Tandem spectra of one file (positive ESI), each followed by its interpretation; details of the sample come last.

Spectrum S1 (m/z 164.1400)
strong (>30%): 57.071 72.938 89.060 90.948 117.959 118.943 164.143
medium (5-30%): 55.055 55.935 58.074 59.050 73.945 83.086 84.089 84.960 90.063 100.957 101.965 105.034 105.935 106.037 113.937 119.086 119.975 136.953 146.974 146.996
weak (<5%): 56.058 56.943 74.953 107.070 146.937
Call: Best ion formula, uncertain: C11H18N+. Much of the strong signal is not assigned to this ion. tR 0.5 min.

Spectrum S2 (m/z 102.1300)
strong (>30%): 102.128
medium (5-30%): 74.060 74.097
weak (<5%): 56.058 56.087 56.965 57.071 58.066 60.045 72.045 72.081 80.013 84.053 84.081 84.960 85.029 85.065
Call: C6H16N+; most likely C6H15N as [M+H]+. No structure assigned. tR 0.8 min.

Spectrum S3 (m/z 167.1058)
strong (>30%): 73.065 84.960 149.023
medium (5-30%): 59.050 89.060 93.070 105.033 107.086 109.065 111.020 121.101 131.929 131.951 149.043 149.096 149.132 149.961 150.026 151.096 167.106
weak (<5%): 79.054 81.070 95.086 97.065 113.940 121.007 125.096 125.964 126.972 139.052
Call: C10H15O2+; most likely C10H14O2 as [M+H]+. No structure assigned. Much of the strong signal is not assigned to this ion. tR 0.8 min.

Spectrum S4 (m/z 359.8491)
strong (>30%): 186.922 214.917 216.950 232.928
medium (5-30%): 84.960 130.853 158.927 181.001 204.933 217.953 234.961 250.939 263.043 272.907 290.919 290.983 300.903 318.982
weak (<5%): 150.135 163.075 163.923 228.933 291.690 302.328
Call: Reads as inorganic or metal-containing ion. tR 1.1 min.

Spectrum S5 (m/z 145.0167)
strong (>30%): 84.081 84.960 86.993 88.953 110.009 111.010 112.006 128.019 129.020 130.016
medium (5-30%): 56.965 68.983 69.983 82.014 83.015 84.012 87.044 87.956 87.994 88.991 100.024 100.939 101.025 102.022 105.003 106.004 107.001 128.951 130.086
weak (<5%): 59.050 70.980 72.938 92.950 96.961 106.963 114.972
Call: No confident match or formula. tR 1.2 min.

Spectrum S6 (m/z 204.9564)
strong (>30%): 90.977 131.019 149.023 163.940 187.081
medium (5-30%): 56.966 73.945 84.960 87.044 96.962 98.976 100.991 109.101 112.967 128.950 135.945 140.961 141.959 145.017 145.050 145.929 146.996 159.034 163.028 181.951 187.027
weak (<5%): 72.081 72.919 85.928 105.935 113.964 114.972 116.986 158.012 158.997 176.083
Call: Reads as inorganic or metal-containing ion. This scan alone may not settle the call. tR 1.3 min.

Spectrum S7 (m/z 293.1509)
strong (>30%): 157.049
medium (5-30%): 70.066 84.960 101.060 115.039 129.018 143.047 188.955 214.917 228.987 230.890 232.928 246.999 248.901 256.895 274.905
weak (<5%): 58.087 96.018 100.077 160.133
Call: Best ion formula, uncertain: C18H22NaO2+. This ion alone may not settle the call. Much of the strong signal is not assigned to this ion. tR 1.3 min.

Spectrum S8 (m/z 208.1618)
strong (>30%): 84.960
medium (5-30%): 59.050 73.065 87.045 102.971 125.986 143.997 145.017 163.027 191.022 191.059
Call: Best ion formula, uncertain: C10H23O4+. What was isolated is the M+1 isotope of that ion. tR 1.3 min.

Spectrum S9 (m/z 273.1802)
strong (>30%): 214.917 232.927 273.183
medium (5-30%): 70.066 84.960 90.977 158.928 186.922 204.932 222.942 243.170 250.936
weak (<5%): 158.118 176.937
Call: Mass differences fit CH2O to 243.170. Low-mass fragments fit 70.066 C4H8N+. tR 1.4 min.

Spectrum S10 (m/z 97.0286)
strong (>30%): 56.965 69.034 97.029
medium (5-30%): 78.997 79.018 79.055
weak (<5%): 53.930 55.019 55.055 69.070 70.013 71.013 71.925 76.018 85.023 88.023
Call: Best ion formula, uncertain: C5H5O2+. tR 1.5 min.

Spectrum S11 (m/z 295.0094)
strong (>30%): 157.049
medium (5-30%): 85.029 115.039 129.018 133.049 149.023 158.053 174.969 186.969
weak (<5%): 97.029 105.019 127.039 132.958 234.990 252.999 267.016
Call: Low-mass fragments fit 85.029 C4H5O2+. Tentative formulas, best first: C9H11O9S+ (88% of fragment height). tR 1.6 min.

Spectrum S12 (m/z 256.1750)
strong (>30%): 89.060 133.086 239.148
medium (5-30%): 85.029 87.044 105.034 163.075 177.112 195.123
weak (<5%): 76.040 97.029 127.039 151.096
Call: [M+NH4]+ of C10H22O6; best candidate, uncertain: pentaethylene glycol, OCCOCCOCCOCCOCCO. Likely class: Organooxygen compounds. tR 1.7 min.
Possible structures for C10H22O6 [M+NH4]+ (probability): pentaethylene glycol, OCCOCCOCCOCCOCCO, p=0.66; other, p=0.34
Assigned peaks: 85.029 C4H5O2+ (loss of C6H21NO4); 87.044 C4H7O2+ (loss of C6H19NO4); 89.060 C4H9O2+ (loss of C6H17NO4); 105.034 C7H5O+ (loss of C3H21NO5); 133.086 C6H13O3+ (loss of C4H13NO3); 177.112 C8H17O4+ (loss of C2H9NO2); 195.123 C8H19O5+ (loss of C2H7NO); 239.148 C10H23O6+ (loss of NH3)

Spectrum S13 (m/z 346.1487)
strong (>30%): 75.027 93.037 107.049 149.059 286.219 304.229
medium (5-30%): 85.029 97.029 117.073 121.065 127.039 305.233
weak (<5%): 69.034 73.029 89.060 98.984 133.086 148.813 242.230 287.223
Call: C15H24NO8+; most likely C15H20O8 as [M+NH4]+. No structure assigned. Much of the strong signal is not assigned to this ion. tR 1.7 min.

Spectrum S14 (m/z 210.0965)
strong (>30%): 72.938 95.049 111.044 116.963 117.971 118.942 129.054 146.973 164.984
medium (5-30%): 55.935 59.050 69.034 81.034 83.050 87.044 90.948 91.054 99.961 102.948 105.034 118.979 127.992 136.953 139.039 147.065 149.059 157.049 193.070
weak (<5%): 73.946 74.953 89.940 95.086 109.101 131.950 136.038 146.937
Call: C7H16NO6+; most likely C7H12O6 as [M+NH4]+. No structure assigned. Much of the strong signal is not assigned to this ion. tR 1.8 min.

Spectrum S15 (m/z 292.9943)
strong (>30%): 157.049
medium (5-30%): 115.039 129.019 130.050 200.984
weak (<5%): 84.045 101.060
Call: Low-mass fragments fit 115.039 C5H7O3+. Tentative formulas, best first: C7H12NaO7P2+ (71% of fragment height). tR 1.9 min.

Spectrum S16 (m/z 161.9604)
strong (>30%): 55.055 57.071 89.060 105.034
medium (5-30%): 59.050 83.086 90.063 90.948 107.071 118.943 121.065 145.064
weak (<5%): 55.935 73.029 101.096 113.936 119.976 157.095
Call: Unassigned. tR 3.0 min.

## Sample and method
Listed for the study as a whole: Bacteria, Fungi
Instrument: Q Exactive Plus
This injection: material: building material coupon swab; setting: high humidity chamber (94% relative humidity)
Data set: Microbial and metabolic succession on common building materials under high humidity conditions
